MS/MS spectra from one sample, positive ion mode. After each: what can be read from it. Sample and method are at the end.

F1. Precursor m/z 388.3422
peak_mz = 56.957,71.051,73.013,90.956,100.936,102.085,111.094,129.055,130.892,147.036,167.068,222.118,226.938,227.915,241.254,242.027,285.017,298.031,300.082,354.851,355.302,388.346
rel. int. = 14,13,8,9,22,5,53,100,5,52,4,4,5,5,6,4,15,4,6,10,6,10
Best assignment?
Tentative composition C22H46NO4+. Some main peaks are unassigned, so the spectrum may be mixed. Retention time: 49.6 min.

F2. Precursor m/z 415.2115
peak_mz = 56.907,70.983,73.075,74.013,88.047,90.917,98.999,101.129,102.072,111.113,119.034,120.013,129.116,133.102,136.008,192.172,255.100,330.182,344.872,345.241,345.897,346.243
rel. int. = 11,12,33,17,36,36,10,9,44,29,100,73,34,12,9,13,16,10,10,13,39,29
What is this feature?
Tentative composition C24H31O6+. Some main peaks are unassigned, so the spectrum may be mixed. Retention time: 49.6 min.

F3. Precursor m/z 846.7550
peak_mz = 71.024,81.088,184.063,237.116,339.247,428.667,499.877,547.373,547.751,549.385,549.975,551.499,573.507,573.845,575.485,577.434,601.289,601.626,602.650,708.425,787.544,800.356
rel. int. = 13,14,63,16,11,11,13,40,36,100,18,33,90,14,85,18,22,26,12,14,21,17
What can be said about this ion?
Tentative composition C53H100NO6+. Some main peaks are unassigned, so the spectrum may be mixed. Retention time: 49.6 min.

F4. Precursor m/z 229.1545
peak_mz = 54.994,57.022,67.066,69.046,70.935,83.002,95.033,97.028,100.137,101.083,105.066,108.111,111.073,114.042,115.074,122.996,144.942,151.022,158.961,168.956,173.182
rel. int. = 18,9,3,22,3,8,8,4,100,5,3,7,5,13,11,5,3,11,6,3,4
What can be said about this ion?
Tentative composition C11H21N2O3+. This scan alone may not settle the call. Some main peaks are unassigned, so the spectrum may be mixed. Retention time: 49.6 min.

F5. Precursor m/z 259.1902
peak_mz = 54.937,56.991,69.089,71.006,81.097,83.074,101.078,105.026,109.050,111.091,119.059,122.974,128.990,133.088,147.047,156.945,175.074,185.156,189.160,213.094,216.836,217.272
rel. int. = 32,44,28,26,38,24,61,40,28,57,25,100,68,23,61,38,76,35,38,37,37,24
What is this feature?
Formula: undetermined. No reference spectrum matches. Retention time: 49.6 min.

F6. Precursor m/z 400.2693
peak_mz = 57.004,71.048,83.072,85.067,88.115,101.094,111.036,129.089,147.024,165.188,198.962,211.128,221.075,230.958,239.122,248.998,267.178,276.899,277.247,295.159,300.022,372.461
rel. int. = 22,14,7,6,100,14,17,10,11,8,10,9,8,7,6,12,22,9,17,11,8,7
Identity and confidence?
Tentative composition C21H38NO6+. Some main peaks are unassigned, so the spectrum may be mixed. Retention time: 49.6 min.

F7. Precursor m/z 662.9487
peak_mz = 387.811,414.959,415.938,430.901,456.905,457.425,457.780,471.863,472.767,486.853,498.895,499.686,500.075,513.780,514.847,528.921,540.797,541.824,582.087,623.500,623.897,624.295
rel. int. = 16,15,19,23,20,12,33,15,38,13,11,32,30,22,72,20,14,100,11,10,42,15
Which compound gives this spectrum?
Reads as inorganic or metal-containing ion. (p = 0.65). Retention time: 49.6 min.

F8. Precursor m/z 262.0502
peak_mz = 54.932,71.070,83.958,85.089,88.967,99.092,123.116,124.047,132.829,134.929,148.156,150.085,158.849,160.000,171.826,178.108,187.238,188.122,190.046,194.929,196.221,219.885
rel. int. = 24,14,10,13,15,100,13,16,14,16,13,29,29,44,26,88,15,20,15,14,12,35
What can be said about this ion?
Formula: undetermined. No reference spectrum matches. Retention time: 49.6 min.

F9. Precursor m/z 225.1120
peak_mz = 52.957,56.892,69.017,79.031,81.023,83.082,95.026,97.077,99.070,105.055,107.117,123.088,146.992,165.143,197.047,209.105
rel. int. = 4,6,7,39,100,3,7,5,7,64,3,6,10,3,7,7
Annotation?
Composition C12H17O4+; not identified further. This scan alone may not settle the call. Retention time: 49.6 min.

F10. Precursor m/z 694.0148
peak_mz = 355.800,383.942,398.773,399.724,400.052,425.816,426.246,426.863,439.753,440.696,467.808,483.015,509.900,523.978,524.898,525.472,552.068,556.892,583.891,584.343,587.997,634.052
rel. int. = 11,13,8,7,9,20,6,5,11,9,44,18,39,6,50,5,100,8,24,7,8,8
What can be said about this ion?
Reads as inorganic or metal-containing ion. (p = 0.65). Retention time: 49.6 min.

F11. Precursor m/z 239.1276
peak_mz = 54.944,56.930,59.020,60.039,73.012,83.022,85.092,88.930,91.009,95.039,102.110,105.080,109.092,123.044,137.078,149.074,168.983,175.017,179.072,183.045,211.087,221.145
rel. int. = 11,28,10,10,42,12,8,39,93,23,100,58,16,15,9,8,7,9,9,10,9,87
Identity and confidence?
Tentative composition C13H19O4+. This ion alone may not settle the call. Some main peaks are unassigned, so the spectrum may be mixed. Retention time: 49.6 min.

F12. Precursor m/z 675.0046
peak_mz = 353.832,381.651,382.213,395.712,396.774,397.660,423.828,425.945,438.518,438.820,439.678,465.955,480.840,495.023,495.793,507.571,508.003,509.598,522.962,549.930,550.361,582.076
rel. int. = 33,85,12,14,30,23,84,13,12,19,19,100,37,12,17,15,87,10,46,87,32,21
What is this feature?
Reads as inorganic or metal-containing ion. (p = 0.65). Retention time: 49.6 min.

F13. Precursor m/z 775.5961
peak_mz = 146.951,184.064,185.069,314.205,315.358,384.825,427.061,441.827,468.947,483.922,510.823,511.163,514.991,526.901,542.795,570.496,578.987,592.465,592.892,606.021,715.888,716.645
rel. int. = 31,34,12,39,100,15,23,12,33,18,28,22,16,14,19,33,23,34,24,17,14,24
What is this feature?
Tentative composition C42H84N2O8P+. Some main peaks are unassigned, so the spectrum may be mixed. Retention time: 49.6 min.

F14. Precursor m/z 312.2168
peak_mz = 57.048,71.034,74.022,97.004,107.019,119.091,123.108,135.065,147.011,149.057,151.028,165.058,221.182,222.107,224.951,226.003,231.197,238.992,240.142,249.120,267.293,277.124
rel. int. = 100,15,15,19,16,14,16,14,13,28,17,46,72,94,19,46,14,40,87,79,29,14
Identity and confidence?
Tentative composition C17H30NO4+. Some main peaks are unassigned, so the spectrum may be mixed. Retention time: 49.6 min.

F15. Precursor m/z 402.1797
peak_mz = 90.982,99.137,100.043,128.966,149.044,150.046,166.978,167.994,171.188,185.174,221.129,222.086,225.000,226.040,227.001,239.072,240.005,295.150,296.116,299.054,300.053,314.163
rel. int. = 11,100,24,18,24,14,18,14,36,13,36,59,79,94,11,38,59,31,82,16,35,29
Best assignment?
Formula: undetermined. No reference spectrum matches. Retention time: 49.6 min.

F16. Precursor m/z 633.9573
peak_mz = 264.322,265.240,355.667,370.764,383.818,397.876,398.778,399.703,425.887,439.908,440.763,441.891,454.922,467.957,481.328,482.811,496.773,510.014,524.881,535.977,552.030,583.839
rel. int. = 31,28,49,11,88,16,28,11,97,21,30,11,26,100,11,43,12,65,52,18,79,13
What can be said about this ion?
Reads as inorganic or metal-containing ion. (p = 0.65). Retention time: 49.6 min.

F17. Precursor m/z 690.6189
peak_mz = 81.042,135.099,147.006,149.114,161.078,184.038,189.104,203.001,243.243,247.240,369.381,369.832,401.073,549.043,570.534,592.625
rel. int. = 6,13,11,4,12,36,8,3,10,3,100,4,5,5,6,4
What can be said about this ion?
Tentative composition C47H80NO2+. This scan alone may not settle the call. Some main peaks are unassigned, so the spectrum may be mixed. Retention time: 49.6 min.

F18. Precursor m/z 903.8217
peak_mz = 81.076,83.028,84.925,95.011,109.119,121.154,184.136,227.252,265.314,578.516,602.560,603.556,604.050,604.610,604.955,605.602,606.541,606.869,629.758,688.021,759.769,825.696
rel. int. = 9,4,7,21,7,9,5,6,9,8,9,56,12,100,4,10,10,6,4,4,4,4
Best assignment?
Tentative composition C57H108NO6+. The selected precursor is its M+1 isotope peak. Retention time: 49.6 min.

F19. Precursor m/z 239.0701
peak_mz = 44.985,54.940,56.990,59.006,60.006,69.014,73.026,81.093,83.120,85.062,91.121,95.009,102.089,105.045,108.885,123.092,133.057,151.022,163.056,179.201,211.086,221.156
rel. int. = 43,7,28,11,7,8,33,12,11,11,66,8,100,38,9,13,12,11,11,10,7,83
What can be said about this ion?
Losses from the precursor: C6H12O6 to 59.006. Formula: undetermined. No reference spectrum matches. Retention time: 49.6 min.

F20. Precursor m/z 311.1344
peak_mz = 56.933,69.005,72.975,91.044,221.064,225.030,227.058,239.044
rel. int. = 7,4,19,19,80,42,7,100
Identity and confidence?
Reads as siloxane background ion. This scan alone may not settle the call. (p = 0.93). Retention time: 49.6 min.

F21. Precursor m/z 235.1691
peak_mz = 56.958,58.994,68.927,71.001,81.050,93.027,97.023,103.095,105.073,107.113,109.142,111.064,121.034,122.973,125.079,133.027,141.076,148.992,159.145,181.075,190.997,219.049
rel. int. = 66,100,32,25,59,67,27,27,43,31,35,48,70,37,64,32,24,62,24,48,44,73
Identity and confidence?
Tentative composition C15H23O2+. Some main peaks are unassigned, so the spectrum may be mixed. Retention time: 49.6 min.

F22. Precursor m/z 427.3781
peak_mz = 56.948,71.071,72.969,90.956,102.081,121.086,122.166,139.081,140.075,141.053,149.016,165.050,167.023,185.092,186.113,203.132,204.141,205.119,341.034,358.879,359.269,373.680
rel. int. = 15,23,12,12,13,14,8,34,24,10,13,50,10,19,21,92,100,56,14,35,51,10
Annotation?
Tentative composition C26H51O4+. Some main peaks are unassigned, so the spectrum may be mixed. Retention time: 49.6 min.

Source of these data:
Species: Homo sapiens
Instrument: Orbitrap Eclipse
Preparation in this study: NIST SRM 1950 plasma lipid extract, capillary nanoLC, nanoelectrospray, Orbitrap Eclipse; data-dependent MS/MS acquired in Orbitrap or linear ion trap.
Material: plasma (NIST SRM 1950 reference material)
Method: MS/MS in quadrupole linear ion trap
Title: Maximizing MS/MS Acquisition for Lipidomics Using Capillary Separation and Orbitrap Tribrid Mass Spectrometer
Keywords: lipidomics, nanoLC, tribrid instrument
Accession: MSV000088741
